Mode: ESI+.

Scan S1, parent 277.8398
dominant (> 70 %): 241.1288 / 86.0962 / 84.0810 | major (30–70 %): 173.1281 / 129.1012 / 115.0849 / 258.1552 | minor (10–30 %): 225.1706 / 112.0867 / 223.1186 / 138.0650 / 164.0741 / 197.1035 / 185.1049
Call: No confident match or formula. RT = 52 s

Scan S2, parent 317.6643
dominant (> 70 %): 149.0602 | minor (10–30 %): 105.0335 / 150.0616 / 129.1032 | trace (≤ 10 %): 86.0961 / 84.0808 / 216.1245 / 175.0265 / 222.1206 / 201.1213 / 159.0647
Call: By mass alone: 86.0961 C5H12N+, 84.0808 C5H10N+. RT = 78 s

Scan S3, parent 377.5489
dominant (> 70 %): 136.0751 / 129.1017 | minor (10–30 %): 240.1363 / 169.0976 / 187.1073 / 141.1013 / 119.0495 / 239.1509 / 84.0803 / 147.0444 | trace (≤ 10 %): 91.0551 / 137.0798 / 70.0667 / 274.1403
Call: By mass alone: 91.0551 C7H7+, 84.0803 C5H10N+. RT = 175 s

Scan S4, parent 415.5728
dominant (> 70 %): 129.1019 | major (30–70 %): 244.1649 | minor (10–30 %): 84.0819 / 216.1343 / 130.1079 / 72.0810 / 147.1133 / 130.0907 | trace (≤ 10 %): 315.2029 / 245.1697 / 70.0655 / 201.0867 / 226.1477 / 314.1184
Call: By mass alone: 84.0819 C5H10N+, 72.0810 C4H10N+, 70.0655 C4H8N+. Possible markers: 84.0819 (lysine or pipecolate immonium). RT = 175 s

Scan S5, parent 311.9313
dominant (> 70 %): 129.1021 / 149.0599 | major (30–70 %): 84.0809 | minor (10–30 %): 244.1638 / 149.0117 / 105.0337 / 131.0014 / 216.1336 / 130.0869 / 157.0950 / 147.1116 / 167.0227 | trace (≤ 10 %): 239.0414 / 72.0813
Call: By mass alone: 84.0809 C5H10N+, 72.0813 C4H10N+. Possible markers: 84.0809 (lysine or pipecolate immonium). RT = 176 s

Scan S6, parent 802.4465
dominant (> 70 %): 802.4448 [precursor] / 244.1289 | major (30–70 %): 504.2447 | minor (10–30 %): 559.3232 / 505.2477 / 299.2079 [C14H27N4O3+] | trace (≤ 10 %): 245.1318 / 407.1929 / 261.1230 [C14H17N2O3+] / 560.3251 / 603.3116 / 396.2606 / 531.3323 / 147.0765 [C5H11N2O3+]
Call: Tentatively CC(NC(=O)C(N)CCCCN)C(=O)NC(C(=O)N1CCCC1C(=O)NC(Cc1ccc(O)cc1)C(=O)N1CCCC1C(=O)NC(CCC(N)=O)C(=O)O)C(C)C or a related isomer (C38H59N9O10, [M+H]+). RT = 176 s.
Ranked candidates for C38H59N9O10 [M+H]+: CC(NC(=O)C(N)CCCCN)C(=O)NC(C(=O)N1CCCC1C(=O)NC(Cc1ccc(O)cc1)C(=O)N1CCCC1C(=O)NC(CCC(N)=O)C(=O)O)C(C)C 0.52; CC(N)C(=O)NC(CCCCN)C(=O)NC(C(=O)N1CCCC1C(=O)NC(Cc1ccc(O)cc1)C(=O)N1CCCC1C(=O)NC(CCC(N)=O)C(=O)O)C(C)C (in silico) 0.04; other 0.44

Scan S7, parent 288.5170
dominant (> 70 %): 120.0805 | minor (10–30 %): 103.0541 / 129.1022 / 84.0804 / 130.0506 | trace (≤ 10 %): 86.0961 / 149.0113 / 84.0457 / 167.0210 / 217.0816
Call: By mass alone: 86.0961 C5H12N+, 84.0804 C5H10N+, 84.0457 C4H6NO+. Possible markers: 84.0804 (lysine or pipecolate immonium). RT = 178 s

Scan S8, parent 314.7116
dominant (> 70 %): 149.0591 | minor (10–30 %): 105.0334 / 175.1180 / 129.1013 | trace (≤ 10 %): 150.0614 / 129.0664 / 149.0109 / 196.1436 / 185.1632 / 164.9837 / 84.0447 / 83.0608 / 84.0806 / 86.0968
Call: By mass alone: 84.0806 C5H10N+, 84.0447 C4H6NO+, 83.0608 C4H7N2+. RT = 179 s

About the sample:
Source given for the study: food metagenome
Mass spectrometer: maXis
Preparation in this study: Standard global foodomics ethanol extraction; C18 reversed-phase UHPLC; Bruker maXis Impact QTOF, positive polarity LC-MS/MS.
Beverage category: milk_cow
Method: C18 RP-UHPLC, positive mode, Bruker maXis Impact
Material: kefir, home fermented
Extract: ethanol extraction
Project: GFOP beverage
Tags: food, beverage
MassIVE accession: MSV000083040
